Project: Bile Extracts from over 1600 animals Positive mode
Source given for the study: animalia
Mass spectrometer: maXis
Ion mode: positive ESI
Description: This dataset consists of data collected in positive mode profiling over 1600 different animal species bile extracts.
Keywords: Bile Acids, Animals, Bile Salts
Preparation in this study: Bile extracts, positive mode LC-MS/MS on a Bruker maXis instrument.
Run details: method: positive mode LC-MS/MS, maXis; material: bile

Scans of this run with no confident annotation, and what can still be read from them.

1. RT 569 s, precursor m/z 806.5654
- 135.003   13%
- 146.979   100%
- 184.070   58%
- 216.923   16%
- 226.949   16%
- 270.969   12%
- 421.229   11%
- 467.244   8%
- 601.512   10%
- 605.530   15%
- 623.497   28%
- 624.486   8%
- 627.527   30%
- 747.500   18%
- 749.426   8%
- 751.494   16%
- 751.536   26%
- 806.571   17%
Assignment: Best ion formula, uncertain: C46H81NO8P+.

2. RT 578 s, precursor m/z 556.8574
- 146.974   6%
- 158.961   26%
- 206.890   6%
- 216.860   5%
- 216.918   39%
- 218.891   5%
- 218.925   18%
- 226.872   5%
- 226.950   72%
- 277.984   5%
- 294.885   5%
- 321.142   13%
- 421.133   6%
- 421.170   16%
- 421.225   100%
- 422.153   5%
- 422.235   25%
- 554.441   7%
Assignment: Likely inorganic or metal-containing ion. This scan alone may not settle the call.

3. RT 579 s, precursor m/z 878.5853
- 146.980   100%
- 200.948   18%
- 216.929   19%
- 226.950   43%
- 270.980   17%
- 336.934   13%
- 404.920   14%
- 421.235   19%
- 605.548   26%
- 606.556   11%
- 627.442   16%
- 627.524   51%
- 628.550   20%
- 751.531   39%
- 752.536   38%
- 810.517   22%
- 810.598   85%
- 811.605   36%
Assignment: Best ion formula, uncertain: C47H86NNaO10P+. This ion alone may not settle the call.
Peaks:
270.980 C4H9NaO10P+
810.517 C42H78NNaO10P+

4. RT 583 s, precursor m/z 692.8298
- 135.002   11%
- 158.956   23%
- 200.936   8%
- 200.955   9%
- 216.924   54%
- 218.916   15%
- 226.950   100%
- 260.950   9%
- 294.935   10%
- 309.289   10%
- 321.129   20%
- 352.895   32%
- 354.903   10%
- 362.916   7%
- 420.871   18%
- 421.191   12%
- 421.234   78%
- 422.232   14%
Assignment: Likely inorganic or metal-containing ion. This scan alone may not settle the call.

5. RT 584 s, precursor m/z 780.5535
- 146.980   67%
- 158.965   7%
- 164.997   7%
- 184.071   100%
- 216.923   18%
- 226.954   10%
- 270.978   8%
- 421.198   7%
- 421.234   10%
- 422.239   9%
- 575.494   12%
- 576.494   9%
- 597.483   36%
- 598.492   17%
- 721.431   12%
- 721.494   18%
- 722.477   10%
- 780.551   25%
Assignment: Ion C44H79NO8P+, likely [M+H]+ of C44H78NO8P; structure open. Likely class: Glycerophospholipids.
Peaks:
184.071 C5H15NO4P+
421.198 C26H29O5+
576.494 C36H66NO4+
721.494 C41H72NO7P+•
780.551 C44H79NO8P+ (precursor)

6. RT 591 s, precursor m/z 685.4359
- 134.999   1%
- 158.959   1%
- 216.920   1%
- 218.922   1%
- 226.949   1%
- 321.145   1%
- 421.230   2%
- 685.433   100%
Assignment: Best ion formula, uncertain: C42H63NaO4P+. This ion alone may not settle the call.

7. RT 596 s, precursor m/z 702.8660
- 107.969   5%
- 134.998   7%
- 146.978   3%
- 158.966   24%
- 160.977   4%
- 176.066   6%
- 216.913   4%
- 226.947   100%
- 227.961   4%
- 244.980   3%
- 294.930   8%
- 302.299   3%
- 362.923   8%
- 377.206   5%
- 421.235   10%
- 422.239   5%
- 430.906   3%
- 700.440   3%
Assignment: Likely salt cluster ion: C10O10F15Na6+.

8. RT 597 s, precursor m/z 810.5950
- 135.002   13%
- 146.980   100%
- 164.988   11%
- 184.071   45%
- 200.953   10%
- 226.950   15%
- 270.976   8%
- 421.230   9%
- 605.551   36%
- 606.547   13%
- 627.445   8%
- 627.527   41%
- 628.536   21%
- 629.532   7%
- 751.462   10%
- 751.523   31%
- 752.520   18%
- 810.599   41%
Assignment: Ion formula C46H85NO8P+; adduct and structure open. Likely class: Glycerophospholipids. This scan alone may not settle the call.
Peaks:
184.071 C5H15NO4P+
421.230 C20H38O7P+
605.551 C42H71NO+•
627.527 C41H71O4+
751.523 C43H76O8P+
752.520 C42H75NO8P+
